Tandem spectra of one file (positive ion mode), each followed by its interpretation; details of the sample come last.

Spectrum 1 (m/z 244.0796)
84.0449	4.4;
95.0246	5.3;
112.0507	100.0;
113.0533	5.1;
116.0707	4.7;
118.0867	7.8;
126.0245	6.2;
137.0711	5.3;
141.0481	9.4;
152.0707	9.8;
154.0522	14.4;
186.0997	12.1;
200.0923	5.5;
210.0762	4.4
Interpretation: Composition C8H15NNaO6+; not identified further. Another ion of the same compound would help confirm this. tR 0.6 min.

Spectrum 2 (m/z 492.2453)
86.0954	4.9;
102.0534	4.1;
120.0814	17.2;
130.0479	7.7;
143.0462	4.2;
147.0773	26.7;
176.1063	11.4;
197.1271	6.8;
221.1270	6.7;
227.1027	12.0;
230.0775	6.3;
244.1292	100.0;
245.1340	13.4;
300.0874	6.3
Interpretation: C23H34N5O7+; most likely C23H33N5O7 as [M+H]+. No structure assigned. tR 3.0 min.
Annotated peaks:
- m/z 120.0814 C8H10N+
- m/z 143.0462 C5H7N2O3+
- m/z 147.0773 C5H11N2O3+
- m/z 176.1063 C11H14NO+
- m/z 227.1027 C10H15N2O4+
- m/z 230.0775 C8H12N3O5+
- m/z 244.1292 C10H18N3O4+
- m/z 300.0874 C16H14NO5+
Ranked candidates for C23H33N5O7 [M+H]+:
- CC(O)C(N)C(=O)NC(Cc1ccccc1)C(=O)N1CCCC1C(=O)NC(CCC(N)=O)C(=O)O (in silico), p=15%
- none of these, p=85%

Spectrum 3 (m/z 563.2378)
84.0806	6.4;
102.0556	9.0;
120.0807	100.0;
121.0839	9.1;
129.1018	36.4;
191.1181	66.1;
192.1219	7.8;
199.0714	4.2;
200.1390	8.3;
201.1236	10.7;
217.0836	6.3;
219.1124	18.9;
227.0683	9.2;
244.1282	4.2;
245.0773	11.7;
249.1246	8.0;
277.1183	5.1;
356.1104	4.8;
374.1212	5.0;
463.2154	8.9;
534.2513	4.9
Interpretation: Fragments with one fitting formula: 120.0807 C8H10N+, 102.0556 C4H8NO2+, 84.0806 C5H10N+. Often a marker: 120.0807 (phenylalanine immonium); isomers are possible. tR 3.1 min.

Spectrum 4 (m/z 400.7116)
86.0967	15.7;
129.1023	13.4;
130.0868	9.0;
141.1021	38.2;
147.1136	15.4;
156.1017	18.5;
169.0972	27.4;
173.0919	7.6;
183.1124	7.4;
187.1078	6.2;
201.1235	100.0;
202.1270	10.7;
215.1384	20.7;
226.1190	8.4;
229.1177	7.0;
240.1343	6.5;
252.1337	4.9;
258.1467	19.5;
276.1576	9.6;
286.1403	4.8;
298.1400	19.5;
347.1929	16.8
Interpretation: Fragments with one fitting formula: 173.0919 C7H13N2O3+, 169.0972 C8H13N2O2+, 141.1021 C7H13N2O+, 130.0868 C6H12NO2+, 129.1023 C6H13N2O+, 86.0967 C5H12N+. Often a marker: 86.0967 (leucine or isoleucine immonium); isomers are possible. tR 3.2 min.

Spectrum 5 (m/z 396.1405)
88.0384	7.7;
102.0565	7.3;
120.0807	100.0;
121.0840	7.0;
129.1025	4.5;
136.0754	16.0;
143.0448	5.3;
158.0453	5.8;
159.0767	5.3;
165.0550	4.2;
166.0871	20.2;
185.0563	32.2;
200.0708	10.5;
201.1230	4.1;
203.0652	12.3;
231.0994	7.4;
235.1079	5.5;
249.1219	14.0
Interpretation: [M+H]+ of C17H21N3O8; probably Asp-Asp-Phe, NC(CC(=O)O)C(=O)NC(CC(=O)O)C(=O)NC(Cc1ccccc1)C(=O)O or a near isomer. tR 3.2 min.
Annotated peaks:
- m/z 120.0807 C8H10N+
- m/z 129.1025 C6H13N2O+
- m/z 136.0754 C8H10NO+
- m/z 143.0448 C5H7N2O3+
- m/z 158.0453 C6H8NO4+
- m/z 159.0767 C6H11N2O3+
- m/z 165.0550 C9H9O3+
- m/z 166.0871 C9H12NO2+
- m/z 185.0563 C7H9N2O4+
- m/z 200.0708 C12H10NO2+
- m/z 201.1230 C9H17N2O3+
- m/z 235.1079 C12H15N2O3+
Ranked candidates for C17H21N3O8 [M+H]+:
- Asp-Asp-Phe, NC(CC(=O)O)C(=O)NC(CC(=O)O)C(=O)NC(Cc1ccccc1)C(=O)O, p=70%
- none of these, p=30%

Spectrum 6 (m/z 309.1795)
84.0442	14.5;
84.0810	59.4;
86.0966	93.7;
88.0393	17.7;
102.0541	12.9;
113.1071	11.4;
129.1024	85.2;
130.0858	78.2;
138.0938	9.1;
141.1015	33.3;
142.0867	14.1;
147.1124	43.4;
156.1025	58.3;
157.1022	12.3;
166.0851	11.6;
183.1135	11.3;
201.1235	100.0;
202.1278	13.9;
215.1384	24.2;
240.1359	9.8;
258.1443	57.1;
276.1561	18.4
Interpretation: Fragments with one fitting formula: 156.1025 C8H14NO2+, 147.1124 C6H15N2O2+, 142.0867 C7H12NO2+, 129.1024 C6H13N2O+, 113.1071 C6H13N2+, 88.0393 C3H6NO2+, 86.0966 C5H12N+, 84.0810 C5H10N+, 84.0442 C4H6NO+. Often a marker: 86.0966 (leucine or isoleucine immonium), 84.0810 (lysine or pipecolate immonium); isomers are possible. tR 3.2 min.

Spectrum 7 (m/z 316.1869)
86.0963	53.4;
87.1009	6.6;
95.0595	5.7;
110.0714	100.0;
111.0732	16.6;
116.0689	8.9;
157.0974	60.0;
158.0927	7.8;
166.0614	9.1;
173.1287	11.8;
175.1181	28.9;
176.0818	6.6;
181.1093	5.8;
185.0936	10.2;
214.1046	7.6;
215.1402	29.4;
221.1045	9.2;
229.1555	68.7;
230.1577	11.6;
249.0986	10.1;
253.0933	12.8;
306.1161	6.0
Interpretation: C14H26N3O5+; most likely C14H25N3O5 as [M+H]+. No structure assigned. tR 3.2 min.
Annotated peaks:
- m/z 86.0963 C5H12N+
- m/z 95.0595 C5H7N2+
- m/z 110.0714 C5H8N3+
- m/z 157.0974 C7H13N2O2+
- m/z 158.0927 C6H12N3O2+
- m/z 166.0614 C7H8N3O2+
- m/z 173.1287 C8H17N2O2+
- m/z 229.1555 C11H21N2O3+ loss of C3H5NO2
Ranked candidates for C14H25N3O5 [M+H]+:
- Ser-Pro-Leu, CC(C)CC(NC(=O)C1CCCN1C(=O)C(N)CO)C(=O)O, p=15%
- Ser-Pro-Ile, CCC(C)C(NC(=O)C1CCCN1C(=O)C(N)CO)C(=O)O, p=10%
- Ser-Leu-Pro, CC(C)CC(NC(=O)C(N)CO)C(=O)N1CCCC1C(=O)O, p=5%
- none of these, p=70%

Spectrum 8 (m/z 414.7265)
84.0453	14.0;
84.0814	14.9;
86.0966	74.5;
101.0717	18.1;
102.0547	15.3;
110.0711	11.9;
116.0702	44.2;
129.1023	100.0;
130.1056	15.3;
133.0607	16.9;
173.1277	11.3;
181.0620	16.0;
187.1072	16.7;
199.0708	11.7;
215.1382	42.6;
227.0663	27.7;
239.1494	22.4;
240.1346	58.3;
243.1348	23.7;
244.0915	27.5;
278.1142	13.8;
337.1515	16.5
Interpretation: Fragments with one fitting formula: 129.1023 C6H13N2O+, 116.0702 C5H10NO2+, 110.0711 C5H8N3+, 102.0547 C4H8NO2+, 101.0717 C4H9N2O+, 86.0966 C5H12N+, 84.0814 C5H10N+. Often a marker: 86.0966 (leucine or isoleucine immonium); isomers are possible. tR 3.3 min.

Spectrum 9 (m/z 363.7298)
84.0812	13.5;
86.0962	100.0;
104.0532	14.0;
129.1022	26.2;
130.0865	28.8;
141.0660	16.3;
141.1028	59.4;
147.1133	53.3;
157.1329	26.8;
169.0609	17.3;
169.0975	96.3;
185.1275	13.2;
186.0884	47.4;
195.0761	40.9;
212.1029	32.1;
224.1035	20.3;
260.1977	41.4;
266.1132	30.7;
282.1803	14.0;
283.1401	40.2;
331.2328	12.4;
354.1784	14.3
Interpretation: Fragments with one fitting formula: 147.1133 C6H15N2O2+, 141.1028 C7H13N2O+, 141.0660 C6H9N2O2+, 130.0865 C6H12NO2+, 129.1022 C6H13N2O+, 86.0962 C5H12N+, 84.0812 C5H10N+. Often a marker: 86.0962 (leucine or isoleucine immonium); isomers are possible. tR 3.4 min.

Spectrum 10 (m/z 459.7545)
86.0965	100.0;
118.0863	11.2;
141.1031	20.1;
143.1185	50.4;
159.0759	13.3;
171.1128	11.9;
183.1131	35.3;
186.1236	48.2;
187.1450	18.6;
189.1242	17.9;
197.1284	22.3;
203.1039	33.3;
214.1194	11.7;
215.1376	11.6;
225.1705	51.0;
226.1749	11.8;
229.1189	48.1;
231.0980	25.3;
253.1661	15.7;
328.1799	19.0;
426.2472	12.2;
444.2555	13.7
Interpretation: Fragments with one fitting formula: 171.1128 C8H15N2O2+, 143.1185 C7H15N2O+, 118.0863 C5H12NO2+, 86.0965 C5H12N+. Often a marker: 86.0965 (leucine or isoleucine immonium); isomers are possible. tR 3.4 min.

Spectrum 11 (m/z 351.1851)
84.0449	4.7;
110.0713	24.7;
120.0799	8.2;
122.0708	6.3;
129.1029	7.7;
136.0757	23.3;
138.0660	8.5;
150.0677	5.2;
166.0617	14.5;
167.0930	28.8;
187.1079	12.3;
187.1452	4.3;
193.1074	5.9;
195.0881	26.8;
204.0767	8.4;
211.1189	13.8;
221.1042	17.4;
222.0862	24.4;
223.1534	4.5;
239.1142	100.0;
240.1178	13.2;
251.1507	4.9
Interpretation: Fragments with one fitting formula: 167.0930 C7H11N4O+, 138.0660 C6H8N3O+, 136.0757 C8H10NO+, 129.1029 C6H13N2O+, 122.0708 C6H8N3+, 110.0713 C5H8N3+. Often a marker: 136.0757 (tyrosine immonium), 110.0713 (histidine immonium); isomers are possible. tR 3.4 min.

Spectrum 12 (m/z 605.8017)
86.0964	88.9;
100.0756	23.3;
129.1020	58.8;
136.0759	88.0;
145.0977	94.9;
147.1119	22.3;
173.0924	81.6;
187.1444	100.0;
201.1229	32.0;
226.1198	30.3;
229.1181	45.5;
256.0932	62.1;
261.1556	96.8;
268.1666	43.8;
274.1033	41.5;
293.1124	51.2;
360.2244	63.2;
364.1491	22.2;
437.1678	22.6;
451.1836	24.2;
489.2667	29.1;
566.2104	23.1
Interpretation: Fragments with one fitting formula: 173.0924 C7H13N2O3+, 145.0977 C6H13N2O2+, 136.0759 C8H10NO+, 100.0756 C5H10NO+, 86.0964 C5H12N+. Often a marker: 136.0759 (tyrosine immonium), 86.0964 (leucine or isoleucine immonium); isomers are possible. tR 3.5 min.

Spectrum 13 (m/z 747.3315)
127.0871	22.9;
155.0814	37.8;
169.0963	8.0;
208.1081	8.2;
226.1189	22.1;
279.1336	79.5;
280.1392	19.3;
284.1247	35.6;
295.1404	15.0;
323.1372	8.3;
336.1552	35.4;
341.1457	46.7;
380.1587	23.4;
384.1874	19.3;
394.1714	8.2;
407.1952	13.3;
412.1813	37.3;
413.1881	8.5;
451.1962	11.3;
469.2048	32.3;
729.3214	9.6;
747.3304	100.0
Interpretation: Losses from the precursor: H2O to 729.3214. Fragments with one fitting formula: 155.0814 C7H11N2O2+, 127.0871 C6H11N2O+. tR 3.5 min.

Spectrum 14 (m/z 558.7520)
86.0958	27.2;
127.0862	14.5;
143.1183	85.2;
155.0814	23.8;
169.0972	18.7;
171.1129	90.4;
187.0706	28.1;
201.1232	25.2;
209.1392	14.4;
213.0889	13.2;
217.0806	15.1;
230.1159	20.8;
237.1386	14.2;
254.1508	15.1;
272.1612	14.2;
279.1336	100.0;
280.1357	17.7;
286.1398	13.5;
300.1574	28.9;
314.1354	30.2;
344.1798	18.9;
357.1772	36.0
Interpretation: Fragments with one fitting formula: 171.1129 C8H15N2O2+, 169.0972 C8H13N2O2+, 155.0814 C7H11N2O2+, 143.1183 C7H15N2O+. tR 3.5 min.

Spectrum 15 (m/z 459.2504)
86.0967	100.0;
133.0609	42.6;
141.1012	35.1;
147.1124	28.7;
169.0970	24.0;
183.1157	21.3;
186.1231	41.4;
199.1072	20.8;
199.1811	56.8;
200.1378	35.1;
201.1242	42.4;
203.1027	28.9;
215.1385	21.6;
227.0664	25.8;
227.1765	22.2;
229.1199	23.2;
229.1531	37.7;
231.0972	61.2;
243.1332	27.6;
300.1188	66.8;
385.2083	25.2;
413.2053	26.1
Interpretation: Fragments with one fitting formula: 147.1124 C6H15N2O2+, 86.0967 C5H12N+. Often a marker: 86.0967 (leucine or isoleucine immonium); isomers are possible. tR 3.6 min.

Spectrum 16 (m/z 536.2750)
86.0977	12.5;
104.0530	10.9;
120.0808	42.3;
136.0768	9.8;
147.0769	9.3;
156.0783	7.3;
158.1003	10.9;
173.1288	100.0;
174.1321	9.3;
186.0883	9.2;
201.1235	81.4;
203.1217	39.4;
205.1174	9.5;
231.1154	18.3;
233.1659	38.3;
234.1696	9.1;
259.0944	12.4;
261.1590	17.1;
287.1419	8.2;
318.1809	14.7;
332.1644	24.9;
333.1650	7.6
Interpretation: Fragments with one fitting formula: 173.1288 C8H17N2O2+, 147.0769 C5H11N2O3+, 120.0808 C8H10N+. Often a marker: 120.0808 (phenylalanine immonium); isomers are possible. tR 3.6 min.

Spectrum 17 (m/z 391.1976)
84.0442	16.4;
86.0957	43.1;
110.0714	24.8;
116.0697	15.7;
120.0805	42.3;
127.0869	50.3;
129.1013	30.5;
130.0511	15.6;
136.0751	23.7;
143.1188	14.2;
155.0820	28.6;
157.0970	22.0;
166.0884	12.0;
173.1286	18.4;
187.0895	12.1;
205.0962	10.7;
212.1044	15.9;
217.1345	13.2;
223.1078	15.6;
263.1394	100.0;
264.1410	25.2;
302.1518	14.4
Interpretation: Fragments with one fitting formula: 173.1286 C8H17N2O2+, 157.0970 C7H13N2O2+, 155.0820 C7H11N2O2+, 127.0869 C6H11N2O+, 120.0805 C8H10N+, 110.0714 C5H8N3+, 84.0442 C4H6NO+. Often a marker: 120.0805 (phenylalanine immonium), 110.0714 (histidine immonium), 84.0442 (glutamate or glutamine fragment); isomers are possible. tR 3.7 min.

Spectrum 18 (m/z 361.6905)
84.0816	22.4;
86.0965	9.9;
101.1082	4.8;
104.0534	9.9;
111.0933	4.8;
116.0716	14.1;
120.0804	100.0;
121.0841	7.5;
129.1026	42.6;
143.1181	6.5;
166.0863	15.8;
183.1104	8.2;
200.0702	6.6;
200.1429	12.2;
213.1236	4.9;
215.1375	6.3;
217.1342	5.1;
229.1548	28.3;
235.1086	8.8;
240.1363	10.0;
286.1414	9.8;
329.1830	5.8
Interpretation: Fragments with one fitting formula: 143.1181 C7H15N2O+, 129.1026 C6H13N2O+, 120.0804 C8H10N+, 86.0965 C5H12N+. Often a marker: 120.0804 (phenylalanine immonium); isomers are possible. tR 3.7 min.

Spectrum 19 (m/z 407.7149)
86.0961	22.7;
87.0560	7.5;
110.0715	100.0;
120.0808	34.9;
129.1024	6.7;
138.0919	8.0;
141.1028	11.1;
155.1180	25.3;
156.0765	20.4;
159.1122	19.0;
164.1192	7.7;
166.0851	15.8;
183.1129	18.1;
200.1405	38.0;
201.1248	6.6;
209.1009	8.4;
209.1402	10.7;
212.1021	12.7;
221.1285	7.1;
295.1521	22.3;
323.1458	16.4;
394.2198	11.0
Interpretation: Fragments with one fitting formula: 156.0765 C6H10N3O2+, 155.1180 C8H15N2O+, 141.1028 C7H13N2O+, 138.0919 C8H12NO+, 129.1024 C6H13N2O+, 120.0808 C8H10N+, 110.0715 C5H8N3+, 87.0560 C3H7N2O+, 86.0961 C5H12N+. Often a marker: 120.0808 (phenylalanine immonium), 110.0715 (histidine immonium), 86.0961 (leucine or isoleucine immonium); isomers are possible. tR 3.8 min.

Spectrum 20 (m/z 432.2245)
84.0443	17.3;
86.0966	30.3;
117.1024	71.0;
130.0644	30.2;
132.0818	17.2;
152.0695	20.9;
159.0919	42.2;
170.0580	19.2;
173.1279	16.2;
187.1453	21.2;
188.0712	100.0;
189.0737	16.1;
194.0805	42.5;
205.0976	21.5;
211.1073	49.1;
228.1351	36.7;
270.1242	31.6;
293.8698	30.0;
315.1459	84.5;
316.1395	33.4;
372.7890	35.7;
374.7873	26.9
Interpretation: [M+H]+ of C21H29N5O5; probably CC(C)C(N)C(=O)NC(CCC(N)=O)C(=O)NC(Cc1c[nH]c2ccccc12)C(=O)O or a near isomer. tR 3.8 min.
Annotated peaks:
- m/z 84.0443 C4H6NO+
- m/z 86.0966 C5H12N+
- m/z 117.1024 C5H13N2O+
- m/z 130.0644 C9H8N+
- m/z 132.0818 C9H10N+
- m/z 152.0695 C6H8N4O+•
- m/z 159.0919 C10H11N2+
- m/z 173.1279 C8H17N2O2+
- m/z 187.1453 C9H19N2O2+
- m/z 188.0712 C11H10NO2+
- m/z 194.0805 C10H12NO3+
- m/z 205.0976 C11H13N2O2+
- m/z 211.1073 C10H15N2O3+
- m/z 228.1351 C10H18N3O3+
- m/z 270.1242 C15H16N3O2+
- m/z 315.1459 C16H19N4O3+
- m/z 316.1395 C15H18N5O3+
Ranked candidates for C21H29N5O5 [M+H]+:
- CC(C)C(N)C(=O)NC(CCC(N)=O)C(=O)NC(Cc1c[nH]c2ccccc12)C(=O)O, p=73%
- none of these, p=27%

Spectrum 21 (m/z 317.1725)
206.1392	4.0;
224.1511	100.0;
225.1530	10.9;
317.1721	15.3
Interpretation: No confident match or formula. tR 3.8 min.

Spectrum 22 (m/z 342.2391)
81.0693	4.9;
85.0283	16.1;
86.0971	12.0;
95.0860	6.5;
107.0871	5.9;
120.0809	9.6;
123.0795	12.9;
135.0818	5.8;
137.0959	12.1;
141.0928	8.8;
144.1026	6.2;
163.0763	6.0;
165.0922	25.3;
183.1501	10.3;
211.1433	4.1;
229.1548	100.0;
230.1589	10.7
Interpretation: [M+H]+ of C17H31N3O4; a weak lead is diprotin A, CCC(C)C(N)C(=O)N1CCCC1C(=O)NC(C(=O)O)C(C)CC or something close to it. Likely class: Carboxylic acids and derivatives. tR 3.9 min.
Annotated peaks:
- m/z 81.0693 C6H9+
- m/z 85.0283 C4H5O2+
- m/z 86.0971 C5H12N+
- m/z 95.0860 C7H11+
- m/z 120.0809 C8H10N+
- m/z 123.0795 C6H9N3+•
- m/z 137.0959 C9H13O+
- m/z 144.1026 C7H14NO2+
- m/z 163.0763 C10H11O2+
- m/z 183.1501 C10H19N2O+
- m/z 229.1548 C11H21N2O3+
Ranked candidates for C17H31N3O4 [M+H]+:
- diprotin A, CCC(C)C(N)C(=O)N1CCCC1C(=O)NC(C(=O)O)C(C)CC, p=37%
- CCC(C)C(N)C(=O)N1CCC(C(=O)NC(C(=O)O)C(C)C)CC1, p=7%
- Ile-Pro-Leu, CCC(C)C(N)C(=O)N1CCCC1C(=O)NC(CC(C)C)C(=O)O, p=4%
- Leu-Pro-Ile, CCC(C)C(NC(=O)C1CCCN1C(=O)C(N)CC(C)C)C(=O)O, p=4%
- CC(C)CC(N)C(=O)N1CCC(C(=O)NC(C(=O)O)C(C)C)CC1, p=4%
- none of these, p=44%

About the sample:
Species: Kyphosus
Mass spectrometer: maXis
This injection: extract: 50% MeOH/H2O; material: gut digesta; gut section: midgut 2; method: polar C18, ESI positive, DDA, maXis HD
Dataset: Fishgut Samples from Kona June 2019
Keywords: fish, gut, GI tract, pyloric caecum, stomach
